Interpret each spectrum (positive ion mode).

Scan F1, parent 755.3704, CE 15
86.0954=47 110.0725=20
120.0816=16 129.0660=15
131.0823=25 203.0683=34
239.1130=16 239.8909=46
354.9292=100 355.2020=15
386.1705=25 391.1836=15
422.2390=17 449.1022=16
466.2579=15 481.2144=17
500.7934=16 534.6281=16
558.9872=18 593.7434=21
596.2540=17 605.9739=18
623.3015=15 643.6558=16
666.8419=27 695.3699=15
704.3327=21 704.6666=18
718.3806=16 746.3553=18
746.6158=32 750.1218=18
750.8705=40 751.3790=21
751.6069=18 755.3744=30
No annotation. The spectrum may be mixed. Eluted at 6.8 min.

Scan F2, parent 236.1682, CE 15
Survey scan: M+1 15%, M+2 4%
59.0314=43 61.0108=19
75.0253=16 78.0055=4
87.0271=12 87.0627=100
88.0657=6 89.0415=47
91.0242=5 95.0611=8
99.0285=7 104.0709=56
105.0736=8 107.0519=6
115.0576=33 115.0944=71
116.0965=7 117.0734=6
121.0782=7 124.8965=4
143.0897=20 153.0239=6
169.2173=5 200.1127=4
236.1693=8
No annotation. Eluted at 6.0 min.

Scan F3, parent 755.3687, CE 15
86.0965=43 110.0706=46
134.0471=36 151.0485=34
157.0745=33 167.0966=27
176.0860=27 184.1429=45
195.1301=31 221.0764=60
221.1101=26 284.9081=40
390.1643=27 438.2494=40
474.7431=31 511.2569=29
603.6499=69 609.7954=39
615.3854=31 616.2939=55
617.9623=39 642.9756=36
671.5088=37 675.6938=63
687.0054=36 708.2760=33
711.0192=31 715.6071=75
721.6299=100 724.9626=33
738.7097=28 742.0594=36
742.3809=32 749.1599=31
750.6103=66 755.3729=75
No annotation. The spectrum may be mixed. Eluted at 7.0 min.

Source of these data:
Instrument: Waters SYNAPT G2-S
